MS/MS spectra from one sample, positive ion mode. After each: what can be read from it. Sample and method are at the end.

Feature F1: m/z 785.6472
184.030/501;601.571/65 C44H73+;602.666/147;644.660/37;725.582/553 C43H82O6P+;726.580/999 C42H81NO6P+;767.753/122
Result: Best ion formula, uncertain: C45H90N2O6P+. (p = 0.53). tR 3572 s.

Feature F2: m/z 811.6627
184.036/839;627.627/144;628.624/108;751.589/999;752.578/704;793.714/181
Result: Best ion formula, uncertain: C47H92N2O6P+. Another ion of the same compound would help confirm this. tR 3586 s.

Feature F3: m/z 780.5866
361.302/220;364.284/45 C22H38NO3+;389.354/408;390.299/33;392.322/961;392.984/66;420.333/999;420.943/63;639.629/96;721.579/45;762.646/283
Result: Best ion formula, uncertain: C45H83NO7P+. (p = 0.75). tR 3588 s.

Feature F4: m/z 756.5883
337.282/112;364.301/145;365.307/143 C26H39N+•;367.323/216 C26H41N+•;390.273/736 C24H38O4+•;392.305/453;393.347/79 C22H50O3P+;418.318/62;420.329/557;573.605/145;615.636/73;696.723/48;697.540/999 C40H76NO6P+•;738.661/274
Result: Best ion formula, uncertain: C43H83NO7P+. This scan alone may not settle the call. (p = 0.67). tR 3593 s.

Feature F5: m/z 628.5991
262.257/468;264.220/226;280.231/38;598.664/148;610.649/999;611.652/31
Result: Composition C42H78NO2+; not identified further. This scan alone may not settle the call. Some main peaks are unassigned, so the spectrum may be mixed. tR 3601 s.

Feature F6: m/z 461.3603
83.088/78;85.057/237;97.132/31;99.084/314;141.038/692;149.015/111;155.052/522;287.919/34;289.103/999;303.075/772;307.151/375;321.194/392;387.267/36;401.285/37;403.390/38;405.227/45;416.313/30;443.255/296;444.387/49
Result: Composition C29H49O4+; not identified further. This scan alone may not settle the call. Some main peaks are unassigned, so the spectrum may be mixed. tR 3610 s.

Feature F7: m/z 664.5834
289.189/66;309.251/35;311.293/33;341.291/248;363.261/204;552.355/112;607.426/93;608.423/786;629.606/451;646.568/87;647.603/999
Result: Reads as inorganic or metal-containing ion. (p = 0.80). tR 3612 s.

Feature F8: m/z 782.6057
146.981/91;184.072/999 C5H15NO4P+;264.268/46 C18H34N+;265.271/46;337.272/56 C21H37O3+;389.303/34;390.307/53;391.319/256 C25H43O3+;392.291/51 C20H43NO4P+;393.334/67 C25H45O3+;419.350/85 C27H47O3+;577.514/40;599.496/100;641.585/101 C43H77O3+;723.477/41
Result: Best ion formula, uncertain: C45H85NO7P+. This scan alone may not settle the call. (p = 0.74). tR 3622 s.

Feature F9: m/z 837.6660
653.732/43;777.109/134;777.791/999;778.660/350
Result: Best ion formula, uncertain: C47H93N2NaO6P+. What was isolated is the M+2 isotope of that ion. tR 3640 s.

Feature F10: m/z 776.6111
183.999/179 C3H7NO6P+;385.274/38;392.307/103;635.694/58;652.659/999 C42H86NO3+;653.647/31
Result: Likely formula C43H86NO8P ([M+H]+, ion C43H87NO8P+). This scan alone may not settle the call. (p = 0.79). tR 3664 s.

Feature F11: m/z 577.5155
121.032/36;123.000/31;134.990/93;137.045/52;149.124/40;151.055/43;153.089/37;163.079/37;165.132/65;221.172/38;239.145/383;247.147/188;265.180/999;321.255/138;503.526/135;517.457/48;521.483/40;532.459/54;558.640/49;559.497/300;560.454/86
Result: Composition C37H69O4+; not identified further. This scan alone may not settle the call. tR 3665 s.

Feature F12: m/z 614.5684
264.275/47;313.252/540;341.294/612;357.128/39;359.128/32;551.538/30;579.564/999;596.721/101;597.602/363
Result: Best ion formula, uncertain: C37H76NO5+. This scan alone may not settle the call. tR 3676 s.

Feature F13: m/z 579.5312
95.085/461 C7H11+;97.101/203 C7H13+;109.101/337 C8H13+;111.116/99 C8H15+;123.116/202 C9H15+;125.132/31 C9H17+;137.132/102 C10H17+;151.147/46 C11H19+;165.163/28 C12H21+;221.225/26 C16H29+;239.236/146 C16H31O+;249.256/24 C18H33+;267.267/88 C18H35O+;579.532/999 C37H71O4+ precursor
Result: Best ion formula, uncertain: C37H71O4+. tR 3676 s.

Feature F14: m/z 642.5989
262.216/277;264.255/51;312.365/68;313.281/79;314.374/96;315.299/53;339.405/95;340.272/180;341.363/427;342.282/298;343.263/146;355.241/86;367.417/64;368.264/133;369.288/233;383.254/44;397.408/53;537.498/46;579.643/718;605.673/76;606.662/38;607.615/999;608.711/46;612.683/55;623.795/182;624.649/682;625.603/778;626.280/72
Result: Best ion formula, uncertain: C39H80NO5+. Some main peaks are unassigned, so the spectrum may be mixed. tR 3690 s.

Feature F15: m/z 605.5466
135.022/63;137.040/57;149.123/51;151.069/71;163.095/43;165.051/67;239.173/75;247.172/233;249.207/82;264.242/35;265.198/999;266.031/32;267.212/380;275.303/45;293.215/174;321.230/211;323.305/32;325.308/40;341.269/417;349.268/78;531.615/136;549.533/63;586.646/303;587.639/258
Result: Best ion formula, uncertain: C39H73O4+. tR 3693 s.

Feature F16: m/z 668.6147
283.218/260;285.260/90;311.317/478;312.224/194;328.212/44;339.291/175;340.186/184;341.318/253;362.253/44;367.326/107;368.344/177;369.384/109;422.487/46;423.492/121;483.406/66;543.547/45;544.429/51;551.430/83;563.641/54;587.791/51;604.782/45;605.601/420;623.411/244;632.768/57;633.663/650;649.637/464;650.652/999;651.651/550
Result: Best ion formula, uncertain: C41H82NO5+. Some main peaks are unassigned, so the spectrum may be mixed. tR 3700 s.

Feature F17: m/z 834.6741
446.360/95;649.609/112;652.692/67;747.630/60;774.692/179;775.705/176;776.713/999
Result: Best ion formula, uncertain: C48H93NNaO8+. Another ion of the same compound would help confirm this. tR 3708 s.

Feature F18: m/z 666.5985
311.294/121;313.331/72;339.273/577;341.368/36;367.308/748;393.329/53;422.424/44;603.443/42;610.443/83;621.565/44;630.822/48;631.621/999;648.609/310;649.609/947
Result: Composition C41H80NO5+; not identified further. This scan alone may not settle the call. Some main peaks are unassigned, so the spectrum may be mixed. tR 3709 s.

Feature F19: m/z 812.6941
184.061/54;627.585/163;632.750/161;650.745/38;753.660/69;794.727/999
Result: Best ion formula, uncertain: C48H94NO8+. Some main peaks are unassigned, so the spectrum may be mixed. tR 3713 s.

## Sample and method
Organism: Mus musculus
MS platform: LTQ Orbitrap Velos Pro
Study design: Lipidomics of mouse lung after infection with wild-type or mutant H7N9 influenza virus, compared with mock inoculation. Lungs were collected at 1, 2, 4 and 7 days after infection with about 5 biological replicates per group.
Sample: method: lipidomics LC-MS/MS positive mode, LTQ Orbitrap Velos Pro; material: lung; time: 7 days
Study: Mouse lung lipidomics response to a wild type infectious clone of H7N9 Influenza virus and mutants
